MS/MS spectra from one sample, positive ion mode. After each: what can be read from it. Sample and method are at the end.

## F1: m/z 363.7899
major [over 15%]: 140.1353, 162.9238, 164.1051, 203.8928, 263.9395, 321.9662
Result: Likely inorganic or metal-containing ion. (p = 0.65). It comes off at 1779 s. CE 21.

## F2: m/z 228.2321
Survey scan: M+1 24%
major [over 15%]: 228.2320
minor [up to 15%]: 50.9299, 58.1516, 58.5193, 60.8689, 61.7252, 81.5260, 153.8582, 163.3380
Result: Composition C14H30NO+; not identified further. This scan alone may not settle the call. It comes off at 1750 s. CE 21.

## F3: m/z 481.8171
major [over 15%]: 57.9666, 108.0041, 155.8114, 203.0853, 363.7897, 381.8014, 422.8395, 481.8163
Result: Likely inorganic or metal-containing ion. (p = 0.80) The spectrum may be mixed. It comes off at 1749 s. CE 21.

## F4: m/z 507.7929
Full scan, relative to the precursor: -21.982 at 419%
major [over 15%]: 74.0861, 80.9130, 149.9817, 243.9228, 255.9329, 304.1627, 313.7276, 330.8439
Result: Likely inorganic or metal-containing ion. (p = 0.65). It comes off at 1756 s. CE 21.

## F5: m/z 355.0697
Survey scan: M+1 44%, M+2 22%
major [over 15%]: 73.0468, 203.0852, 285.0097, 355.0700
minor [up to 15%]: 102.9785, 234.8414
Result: Likely siloxane background ion. This scan alone may not settle the call. (p = 0.93). It comes off at 1794 s. CE 21.

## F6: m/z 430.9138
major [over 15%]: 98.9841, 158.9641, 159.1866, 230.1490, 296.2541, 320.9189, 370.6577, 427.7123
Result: Likely inorganic or metal-containing ion. (p = 0.65) The spectrum may be mixed. It comes off at 1774 s. CE 21.

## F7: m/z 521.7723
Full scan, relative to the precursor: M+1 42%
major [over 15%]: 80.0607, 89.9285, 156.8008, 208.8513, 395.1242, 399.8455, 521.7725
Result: Likely inorganic or metal-containing ion. (p = 0.65). It comes off at 1778 s. CE 21.

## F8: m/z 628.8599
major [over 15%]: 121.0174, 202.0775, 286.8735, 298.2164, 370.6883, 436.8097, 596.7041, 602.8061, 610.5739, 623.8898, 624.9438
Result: Likely inorganic or metal-containing ion. (p = 0.65). It comes off at 1796 s. CE 21.

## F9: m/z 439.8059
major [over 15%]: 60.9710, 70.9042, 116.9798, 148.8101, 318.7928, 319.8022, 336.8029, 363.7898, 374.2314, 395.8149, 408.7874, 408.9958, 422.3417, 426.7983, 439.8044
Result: Likely inorganic or metal-containing ion. (p = 0.80). It comes off at 1772 s. CE 21.

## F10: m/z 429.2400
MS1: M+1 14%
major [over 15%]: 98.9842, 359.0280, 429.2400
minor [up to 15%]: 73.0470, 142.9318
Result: Likely siloxane background ion. This scan alone may not settle the call. (p = 0.93). It comes off at 1773 s. CE 21.

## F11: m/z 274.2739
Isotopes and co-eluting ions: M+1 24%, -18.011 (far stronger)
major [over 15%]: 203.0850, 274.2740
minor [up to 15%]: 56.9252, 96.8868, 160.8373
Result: Tentative composition C16H36NO2+. Some main peaks are unassigned, so the spectrum may be mixed. It comes off at 1755 s. CE 21.

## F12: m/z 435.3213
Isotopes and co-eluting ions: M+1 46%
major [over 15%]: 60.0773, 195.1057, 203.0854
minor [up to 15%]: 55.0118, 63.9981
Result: Ranked ion formulas (unconfirmed): C25H43N2O4+ (score 0.10, explains 39%). It comes off at 1767 s. CE 21.

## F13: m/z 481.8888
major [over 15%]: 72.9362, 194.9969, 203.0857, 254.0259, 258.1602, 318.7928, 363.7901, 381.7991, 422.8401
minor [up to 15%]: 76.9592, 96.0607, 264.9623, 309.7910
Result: Likely inorganic or metal-containing ion. (p = 0.80). It comes off at 1782 s. CE 21.

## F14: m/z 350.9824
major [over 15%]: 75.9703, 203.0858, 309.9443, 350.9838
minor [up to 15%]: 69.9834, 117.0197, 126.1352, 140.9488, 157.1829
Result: Likely inorganic or metal-containing ion. This scan alone may not settle the call. (p = 0.78). It comes off at 1791 s. CE 21.

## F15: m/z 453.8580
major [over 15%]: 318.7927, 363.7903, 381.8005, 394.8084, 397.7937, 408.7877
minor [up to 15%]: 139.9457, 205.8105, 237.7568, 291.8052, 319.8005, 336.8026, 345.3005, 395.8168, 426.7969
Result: Likely inorganic or metal-containing ion. (p = 0.80) The spectrum may be mixed. It comes off at 1778 s. CE 21.

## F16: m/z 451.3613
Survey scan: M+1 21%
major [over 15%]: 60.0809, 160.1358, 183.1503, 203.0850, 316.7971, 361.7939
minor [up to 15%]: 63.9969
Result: Tentative composition C27H48NO4+. The selected precursor is its M+1 isotope peak. It comes off at 1749 s. CE 21.

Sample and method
Source: Homo sapiens; human cytomegalovirus
Acquired on: Thermo Orbitrap Exploris 240
Sample: material: cultured primary fibroblast cells; treatment: HCMV infection with phosphonoacetic acid; time: 72 hours post infection; dose: 100 ug/mL; strain: primary human foreskin fibroblasts (HFF); method: positive mode, reversed phase C18
Study: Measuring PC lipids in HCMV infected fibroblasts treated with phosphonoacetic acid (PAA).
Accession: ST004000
